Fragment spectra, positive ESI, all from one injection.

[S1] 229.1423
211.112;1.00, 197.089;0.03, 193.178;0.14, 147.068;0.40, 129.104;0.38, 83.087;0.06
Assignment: Composition C12H21O4+; not identified further. This scan alone may not settle the call. Some main peaks are unassigned, so the spectrum may be mixed. Retention time: 7 s.

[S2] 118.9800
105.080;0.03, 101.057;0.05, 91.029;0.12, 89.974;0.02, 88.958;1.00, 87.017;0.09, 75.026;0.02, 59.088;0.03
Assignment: Reads as inorganic or metal-containing ion. This scan alone may not settle the call. Retention time: 12 s.

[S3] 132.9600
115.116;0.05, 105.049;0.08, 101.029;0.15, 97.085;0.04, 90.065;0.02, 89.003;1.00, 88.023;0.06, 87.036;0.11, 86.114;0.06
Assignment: Reads as inorganic or metal-containing ion. This scan alone may not settle the call. Retention time: 23 s.

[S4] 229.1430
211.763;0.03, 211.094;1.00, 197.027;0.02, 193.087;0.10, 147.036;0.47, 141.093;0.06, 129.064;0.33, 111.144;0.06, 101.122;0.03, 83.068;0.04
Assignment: Ion formula probably C12H21O4+. This scan alone may not settle the call. Some main peaks are unassigned, so the spectrum may be mixed. Retention time: 31 s.

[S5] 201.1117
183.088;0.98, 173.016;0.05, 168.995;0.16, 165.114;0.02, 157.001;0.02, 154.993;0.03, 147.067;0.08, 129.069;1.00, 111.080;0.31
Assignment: Ion formula probably C10H17O4+. This scan alone may not settle the call. Retention time: 34 s.
Assigned peaks: 111.080 = C7H11O+; 129.069 = C10H9+

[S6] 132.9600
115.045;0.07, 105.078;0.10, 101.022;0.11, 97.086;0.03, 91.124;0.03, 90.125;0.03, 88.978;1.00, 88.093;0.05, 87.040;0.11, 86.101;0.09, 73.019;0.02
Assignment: Reads as inorganic or metal-containing ion. This scan alone may not settle the call. Retention time: 49 s.

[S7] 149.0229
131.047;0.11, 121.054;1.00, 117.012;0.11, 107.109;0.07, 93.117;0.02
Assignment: Ion formula probably C8H5O3+. This scan alone may not settle the call. Some main peaks are unassigned, so the spectrum may be mixed. Retention time: 49 s.

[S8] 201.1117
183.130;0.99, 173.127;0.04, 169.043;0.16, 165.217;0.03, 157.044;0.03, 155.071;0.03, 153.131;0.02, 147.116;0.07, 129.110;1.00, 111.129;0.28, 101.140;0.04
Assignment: Ion formula probably C10H17O4+. This scan alone may not settle the call. Some main peaks are unassigned, so the spectrum may be mixed. Retention time: 62 s.

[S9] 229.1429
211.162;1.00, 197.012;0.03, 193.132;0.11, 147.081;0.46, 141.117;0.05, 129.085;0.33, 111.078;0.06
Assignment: Ion formula probably C12H21O4+. This scan alone may not settle the call. Some main peaks are unassigned, so the spectrum may be mixed. Retention time: 69 s.

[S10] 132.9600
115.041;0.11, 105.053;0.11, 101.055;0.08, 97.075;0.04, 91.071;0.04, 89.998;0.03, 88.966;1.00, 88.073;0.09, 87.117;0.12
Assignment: Reads as inorganic or metal-containing ion. This scan alone may not settle the call. Retention time: 79 s.

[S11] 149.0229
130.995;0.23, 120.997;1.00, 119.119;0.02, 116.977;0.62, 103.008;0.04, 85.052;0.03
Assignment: Ion formula probably C8H5O3+. This scan alone may not settle the call. Some main peaks are unassigned, so the spectrum may be mixed. Retention time: 87 s.

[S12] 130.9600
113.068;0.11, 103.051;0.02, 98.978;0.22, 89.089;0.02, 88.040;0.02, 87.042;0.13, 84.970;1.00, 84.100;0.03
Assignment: Reads as inorganic or metal-containing ion. This scan alone may not settle the call. Retention time: 88 s.

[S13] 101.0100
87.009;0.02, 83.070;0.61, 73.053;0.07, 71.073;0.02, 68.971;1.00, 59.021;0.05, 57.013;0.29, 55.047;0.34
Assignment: Reads as inorganic or metal-containing ion. This scan alone may not settle the call. Retention time: 88 s.

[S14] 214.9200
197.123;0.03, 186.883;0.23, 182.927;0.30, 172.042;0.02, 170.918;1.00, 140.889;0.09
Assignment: Reads as inorganic or metal-containing ion. This scan alone may not settle the call. Retention time: 94 s.

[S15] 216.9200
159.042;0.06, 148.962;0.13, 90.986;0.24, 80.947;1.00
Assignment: Reads as inorganic or metal-containing ion. This scan alone may not settle the call. Retention time: 104 s.

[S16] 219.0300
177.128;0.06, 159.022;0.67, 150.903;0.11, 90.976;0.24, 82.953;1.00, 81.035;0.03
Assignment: Reads as inorganic or metal-containing ion. This scan alone may not settle the call. Retention time: 106 s.

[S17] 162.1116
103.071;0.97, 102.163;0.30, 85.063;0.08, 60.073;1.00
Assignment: Ion formula probably C7H16NO3+. This scan alone may not settle the call. Some main peaks are unassigned, so the spectrum may be mixed. Retention time: 112 s.

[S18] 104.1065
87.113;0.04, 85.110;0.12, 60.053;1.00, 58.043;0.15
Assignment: Ion formula probably C5H14NO+. This scan alone may not settle the call. Some main peaks are unassigned, so the spectrum may be mixed. Retention time: 112 s.

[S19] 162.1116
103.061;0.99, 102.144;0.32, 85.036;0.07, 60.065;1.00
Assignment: Ion formula probably C7H16NO3+. Some main peaks are unassigned, so the spectrum may be mixed. Retention time: 116 s.

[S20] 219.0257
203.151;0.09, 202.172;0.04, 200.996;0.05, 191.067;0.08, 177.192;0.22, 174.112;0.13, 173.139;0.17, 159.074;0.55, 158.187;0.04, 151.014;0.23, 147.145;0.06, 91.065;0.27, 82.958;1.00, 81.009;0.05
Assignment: Reads as inorganic or metal-containing ion. This scan alone may not settle the call. Retention time: 122 s.

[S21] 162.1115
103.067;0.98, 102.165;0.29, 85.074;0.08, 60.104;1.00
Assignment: Ion formula probably C7H16NO3+. This scan alone may not settle the call. Some main peaks are unassigned, so the spectrum may be mixed. Retention time: 123 s.

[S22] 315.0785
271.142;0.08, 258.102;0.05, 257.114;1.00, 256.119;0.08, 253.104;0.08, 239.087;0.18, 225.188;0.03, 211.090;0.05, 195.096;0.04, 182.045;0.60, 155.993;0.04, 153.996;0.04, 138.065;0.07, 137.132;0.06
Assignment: Ion formula probably C10H16N2NaO8+. This scan alone may not settle the call. Some main peaks are unassigned, so the spectrum may be mixed. Retention time: 123 s.

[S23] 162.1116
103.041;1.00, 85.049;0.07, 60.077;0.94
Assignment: Ion formula probably C7H16NO3+. This scan alone may not settle the call. Some main peaks are unassigned, so the spectrum may be mixed. Retention time: 125 s.

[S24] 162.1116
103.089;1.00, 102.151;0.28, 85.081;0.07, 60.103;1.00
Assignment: Ion formula probably C7H16NO3+. This scan alone may not settle the call. Some main peaks are unassigned, so the spectrum may be mixed. Retention time: 126 s.

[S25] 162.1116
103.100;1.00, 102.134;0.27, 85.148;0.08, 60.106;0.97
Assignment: Ion formula probably C7H16NO3+. This scan alone may not settle the call. Some main peaks are unassigned, so the spectrum may be mixed. Retention time: 129 s.

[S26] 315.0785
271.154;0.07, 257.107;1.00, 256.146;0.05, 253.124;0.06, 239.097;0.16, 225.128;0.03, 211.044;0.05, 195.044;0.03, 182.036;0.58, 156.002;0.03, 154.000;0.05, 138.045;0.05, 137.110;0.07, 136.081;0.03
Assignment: Ion formula probably C10H16N2NaO8+. This scan alone may not settle the call. Some main peaks are unassigned, so the spectrum may be mixed. Retention time: 155 s.

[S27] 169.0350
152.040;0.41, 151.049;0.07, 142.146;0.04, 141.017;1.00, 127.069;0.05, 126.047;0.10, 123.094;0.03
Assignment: Likely Uric acid, O=c1[nH]c(=O)c2[nH]c(O)nc2[nH]1 (C5H4N4O3, [M+H]+). This scan alone may not settle the call. Retention time: 175 s.
Chance of each structure for C5H4N4O3 [M+H]+: 0.74 Uric acid, O=c1[nH]c(=O)c2[nH]c(O)nc2[nH]1; 0.26 other

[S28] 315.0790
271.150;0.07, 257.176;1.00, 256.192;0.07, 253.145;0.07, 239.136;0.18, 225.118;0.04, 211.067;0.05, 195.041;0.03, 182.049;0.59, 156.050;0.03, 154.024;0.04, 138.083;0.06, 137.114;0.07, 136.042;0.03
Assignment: Composition C10H16N2NaO8+; not identified further. This scan alone may not settle the call. Some main peaks are unassigned, so the spectrum may be mixed. Retention time: 201 s.

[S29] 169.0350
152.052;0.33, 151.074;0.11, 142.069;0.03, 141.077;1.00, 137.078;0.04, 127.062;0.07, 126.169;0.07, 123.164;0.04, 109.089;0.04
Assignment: Ion formula probably C5H5N4O3+. This scan alone may not settle the call. Some main peaks are unassigned, so the spectrum may be mixed. Retention time: 214 s.

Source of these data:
Organism or sample type: Homo sapiens
Mass spectrometer: LTQ Orbitrap Velos (Thermo Scientific)
Preparation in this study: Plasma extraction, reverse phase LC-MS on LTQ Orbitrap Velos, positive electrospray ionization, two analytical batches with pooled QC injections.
Sample: material: maternal plasma
Study: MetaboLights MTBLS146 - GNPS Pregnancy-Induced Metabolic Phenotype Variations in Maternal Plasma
